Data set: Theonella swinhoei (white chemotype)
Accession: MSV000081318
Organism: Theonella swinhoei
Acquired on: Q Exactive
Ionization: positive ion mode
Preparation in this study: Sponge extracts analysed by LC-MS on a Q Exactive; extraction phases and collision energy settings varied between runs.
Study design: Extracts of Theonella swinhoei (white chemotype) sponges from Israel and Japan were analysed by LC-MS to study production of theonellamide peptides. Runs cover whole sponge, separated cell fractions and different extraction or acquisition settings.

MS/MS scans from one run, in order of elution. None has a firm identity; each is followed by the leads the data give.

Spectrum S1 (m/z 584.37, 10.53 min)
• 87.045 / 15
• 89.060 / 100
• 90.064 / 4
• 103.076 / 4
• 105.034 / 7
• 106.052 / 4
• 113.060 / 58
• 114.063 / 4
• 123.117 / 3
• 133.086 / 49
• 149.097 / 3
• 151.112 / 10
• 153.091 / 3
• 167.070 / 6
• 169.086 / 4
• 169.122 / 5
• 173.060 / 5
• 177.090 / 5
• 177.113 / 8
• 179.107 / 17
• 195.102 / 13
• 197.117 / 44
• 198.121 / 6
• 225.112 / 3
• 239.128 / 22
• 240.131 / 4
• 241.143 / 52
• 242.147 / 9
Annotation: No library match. Formula: undetermined. Small ions: 113.060 C6H9O2+, 89.060 C4H9O2+, 87.045 C4H7O2+.

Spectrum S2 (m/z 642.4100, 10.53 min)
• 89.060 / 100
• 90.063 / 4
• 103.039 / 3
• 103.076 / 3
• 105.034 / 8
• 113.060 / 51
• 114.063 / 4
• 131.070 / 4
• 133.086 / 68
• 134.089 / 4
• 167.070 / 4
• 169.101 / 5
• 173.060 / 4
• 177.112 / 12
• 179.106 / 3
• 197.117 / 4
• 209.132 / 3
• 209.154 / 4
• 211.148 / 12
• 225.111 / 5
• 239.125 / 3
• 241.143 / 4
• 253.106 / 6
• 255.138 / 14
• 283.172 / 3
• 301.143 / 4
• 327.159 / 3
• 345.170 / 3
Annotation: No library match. Formula: undetermined. Small ions: 113.060 C6H9O2+, 89.060 C4H9O2+.

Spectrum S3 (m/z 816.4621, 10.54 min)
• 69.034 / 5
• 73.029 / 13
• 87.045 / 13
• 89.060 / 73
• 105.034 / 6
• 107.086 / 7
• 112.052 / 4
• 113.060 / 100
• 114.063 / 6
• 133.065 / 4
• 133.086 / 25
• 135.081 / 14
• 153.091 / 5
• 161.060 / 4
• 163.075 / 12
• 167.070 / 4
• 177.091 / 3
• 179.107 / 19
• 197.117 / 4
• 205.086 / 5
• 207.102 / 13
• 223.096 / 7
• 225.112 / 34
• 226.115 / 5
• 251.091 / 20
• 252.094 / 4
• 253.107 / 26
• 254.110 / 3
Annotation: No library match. Formula: undetermined. Small ions: 113.060 C6H9O2+, 107.086 C8H11+, 89.060 C4H9O2+, 87.045 C4H7O2+, 73.029 C3H5O2+.

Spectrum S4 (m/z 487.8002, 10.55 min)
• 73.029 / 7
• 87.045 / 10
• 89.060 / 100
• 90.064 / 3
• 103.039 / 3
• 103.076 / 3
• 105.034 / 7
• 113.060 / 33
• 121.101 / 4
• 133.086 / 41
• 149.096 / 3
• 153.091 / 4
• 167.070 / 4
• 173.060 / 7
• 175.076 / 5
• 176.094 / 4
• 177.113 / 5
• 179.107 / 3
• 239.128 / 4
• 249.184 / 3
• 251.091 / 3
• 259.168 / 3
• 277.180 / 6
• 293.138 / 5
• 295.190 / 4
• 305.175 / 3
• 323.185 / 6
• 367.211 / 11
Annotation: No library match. Formula: undetermined. Small ions: 113.060 C6H9O2+, 89.060 C4H9O2+, 87.045 C4H7O2+, 73.029 C3H5O2+.

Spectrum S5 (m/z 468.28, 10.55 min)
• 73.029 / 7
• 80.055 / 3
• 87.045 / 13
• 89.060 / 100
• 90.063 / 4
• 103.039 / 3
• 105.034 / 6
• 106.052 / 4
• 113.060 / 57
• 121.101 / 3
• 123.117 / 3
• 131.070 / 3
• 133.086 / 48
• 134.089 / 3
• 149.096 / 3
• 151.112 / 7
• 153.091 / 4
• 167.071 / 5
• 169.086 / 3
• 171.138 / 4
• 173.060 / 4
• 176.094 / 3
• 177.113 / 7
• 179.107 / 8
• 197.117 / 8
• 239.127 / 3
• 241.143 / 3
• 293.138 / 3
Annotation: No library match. Formula: undetermined. Small ions: 113.060 C6H9O2+, 89.060 C4H9O2+, 87.045 C4H7O2+, 73.029 C3H5O2+.

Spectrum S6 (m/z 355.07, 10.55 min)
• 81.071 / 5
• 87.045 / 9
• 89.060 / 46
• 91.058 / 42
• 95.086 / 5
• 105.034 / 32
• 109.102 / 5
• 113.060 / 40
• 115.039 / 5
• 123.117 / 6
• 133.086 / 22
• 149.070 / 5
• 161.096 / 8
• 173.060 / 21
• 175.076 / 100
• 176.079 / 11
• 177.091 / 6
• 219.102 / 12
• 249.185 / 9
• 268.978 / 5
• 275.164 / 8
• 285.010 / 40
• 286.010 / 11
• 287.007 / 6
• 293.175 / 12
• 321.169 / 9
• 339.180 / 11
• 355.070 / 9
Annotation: Reads as siloxane background ion. A better scan would help confirm this. (p = 0.93)

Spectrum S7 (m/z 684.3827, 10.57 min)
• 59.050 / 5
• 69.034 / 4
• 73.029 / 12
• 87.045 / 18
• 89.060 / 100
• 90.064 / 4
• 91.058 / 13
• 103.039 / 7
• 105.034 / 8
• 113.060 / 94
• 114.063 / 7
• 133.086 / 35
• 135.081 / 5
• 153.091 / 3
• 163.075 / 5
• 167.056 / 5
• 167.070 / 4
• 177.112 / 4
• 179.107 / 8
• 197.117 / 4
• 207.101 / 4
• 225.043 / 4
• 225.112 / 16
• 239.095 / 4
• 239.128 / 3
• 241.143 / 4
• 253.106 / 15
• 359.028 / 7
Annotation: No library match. Formula: undetermined. Small ions: 113.060 C6H9O2+, 103.039 C4H7O3+, 89.060 C4H9O2+, 87.045 C4H7O2+, 73.029 C3H5O2+.

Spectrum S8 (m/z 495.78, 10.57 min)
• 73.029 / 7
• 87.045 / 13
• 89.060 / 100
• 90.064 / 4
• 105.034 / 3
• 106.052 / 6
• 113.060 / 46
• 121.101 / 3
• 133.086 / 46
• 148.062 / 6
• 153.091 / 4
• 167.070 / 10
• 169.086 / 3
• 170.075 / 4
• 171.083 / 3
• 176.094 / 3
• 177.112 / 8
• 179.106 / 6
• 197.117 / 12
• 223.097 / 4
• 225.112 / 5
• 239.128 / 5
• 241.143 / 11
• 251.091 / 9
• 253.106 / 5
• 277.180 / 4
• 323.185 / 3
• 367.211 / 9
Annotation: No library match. Formula: undetermined. Small ions: 148.062 C6H6N5+, 113.060 C6H9O2+, 89.060 C4H9O2+, 87.045 C4H7O2+, 73.029 C3H5O2+.

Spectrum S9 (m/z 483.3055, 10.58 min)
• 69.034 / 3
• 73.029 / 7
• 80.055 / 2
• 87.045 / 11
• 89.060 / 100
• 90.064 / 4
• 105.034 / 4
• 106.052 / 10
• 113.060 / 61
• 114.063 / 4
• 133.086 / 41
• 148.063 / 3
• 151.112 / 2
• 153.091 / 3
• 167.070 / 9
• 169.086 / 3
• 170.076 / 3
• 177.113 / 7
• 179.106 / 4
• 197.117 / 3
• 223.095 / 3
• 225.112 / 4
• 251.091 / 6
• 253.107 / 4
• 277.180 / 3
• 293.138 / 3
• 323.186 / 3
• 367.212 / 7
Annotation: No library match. Formula: undetermined. Small ions: 113.060 C6H9O2+, 89.060 C4H9O2+, 87.045 C4H7O2+, 73.029 C3H5O2+.

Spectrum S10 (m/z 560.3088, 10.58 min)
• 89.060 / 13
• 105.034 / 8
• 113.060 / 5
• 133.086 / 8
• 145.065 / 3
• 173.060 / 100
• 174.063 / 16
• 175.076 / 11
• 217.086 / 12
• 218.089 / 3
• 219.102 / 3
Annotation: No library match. Formula: undetermined. Small ions: 113.060 C6H9O2+, 89.060 C4H9O2+.

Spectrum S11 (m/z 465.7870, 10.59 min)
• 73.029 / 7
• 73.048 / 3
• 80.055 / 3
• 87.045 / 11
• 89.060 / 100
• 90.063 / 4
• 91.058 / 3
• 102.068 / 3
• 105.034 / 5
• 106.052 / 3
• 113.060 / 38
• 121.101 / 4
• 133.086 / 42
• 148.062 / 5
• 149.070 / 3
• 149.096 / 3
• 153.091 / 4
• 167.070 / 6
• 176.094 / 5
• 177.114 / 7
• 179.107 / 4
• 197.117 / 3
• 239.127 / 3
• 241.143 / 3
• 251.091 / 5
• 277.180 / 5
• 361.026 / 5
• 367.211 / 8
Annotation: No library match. Formula: undetermined. Small ions: 113.060 C6H9O2+, 89.060 C4H9O2+, 87.045 C4H7O2+, 73.029 C3H5O2+.

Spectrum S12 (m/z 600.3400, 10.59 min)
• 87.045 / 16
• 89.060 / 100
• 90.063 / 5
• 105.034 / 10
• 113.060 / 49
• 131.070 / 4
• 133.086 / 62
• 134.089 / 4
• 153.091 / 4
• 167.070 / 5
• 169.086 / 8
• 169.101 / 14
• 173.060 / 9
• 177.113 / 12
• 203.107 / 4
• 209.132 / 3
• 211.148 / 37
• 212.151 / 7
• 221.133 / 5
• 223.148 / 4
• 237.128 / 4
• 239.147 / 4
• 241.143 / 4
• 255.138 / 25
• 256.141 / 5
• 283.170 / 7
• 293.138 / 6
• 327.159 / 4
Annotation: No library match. Formula: undetermined. Small ions: 169.101 C13H13+, 113.060 C6H9O2+, 89.060 C4H9O2+, 87.045 C4H7O2+.

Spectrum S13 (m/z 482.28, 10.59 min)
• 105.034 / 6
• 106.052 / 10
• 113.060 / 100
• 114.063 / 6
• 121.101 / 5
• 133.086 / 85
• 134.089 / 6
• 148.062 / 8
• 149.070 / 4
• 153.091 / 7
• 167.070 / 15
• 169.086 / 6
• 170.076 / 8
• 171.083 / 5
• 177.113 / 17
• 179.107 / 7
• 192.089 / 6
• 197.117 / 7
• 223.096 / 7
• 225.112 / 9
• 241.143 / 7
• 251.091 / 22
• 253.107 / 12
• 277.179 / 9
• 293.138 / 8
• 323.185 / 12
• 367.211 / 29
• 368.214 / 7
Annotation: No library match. Formula: undetermined. Small ions: 148.062 C6H6N5+, 121.101 C9H13+, 113.060 C6H9O2+.

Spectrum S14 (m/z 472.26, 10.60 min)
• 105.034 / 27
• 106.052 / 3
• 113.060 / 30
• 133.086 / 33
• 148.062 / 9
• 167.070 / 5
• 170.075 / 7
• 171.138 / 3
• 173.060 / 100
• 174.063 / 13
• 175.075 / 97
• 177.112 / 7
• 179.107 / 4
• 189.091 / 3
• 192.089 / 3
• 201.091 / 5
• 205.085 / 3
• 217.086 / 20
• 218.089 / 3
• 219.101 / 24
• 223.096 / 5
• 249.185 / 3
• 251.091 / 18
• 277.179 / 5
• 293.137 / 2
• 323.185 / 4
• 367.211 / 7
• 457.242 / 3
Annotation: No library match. Formula: undetermined. Small ions: 148.062 C6H6N5+, 113.060 C6H9O2+.

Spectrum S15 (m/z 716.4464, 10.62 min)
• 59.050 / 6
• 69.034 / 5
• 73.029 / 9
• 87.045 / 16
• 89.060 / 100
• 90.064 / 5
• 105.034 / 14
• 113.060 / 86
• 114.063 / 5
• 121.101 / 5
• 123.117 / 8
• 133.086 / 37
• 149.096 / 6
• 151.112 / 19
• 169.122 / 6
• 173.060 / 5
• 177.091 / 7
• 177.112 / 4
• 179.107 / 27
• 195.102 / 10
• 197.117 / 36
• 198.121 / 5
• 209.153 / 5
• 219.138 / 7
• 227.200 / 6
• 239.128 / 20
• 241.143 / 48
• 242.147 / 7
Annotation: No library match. Formula: undetermined. Small ions: 123.117 C9H15+, 113.060 C6H9O2+, 89.060 C4H9O2+, 87.045 C4H7O2+, 73.029 C3H5O2+, 59.050 C3H7O+.
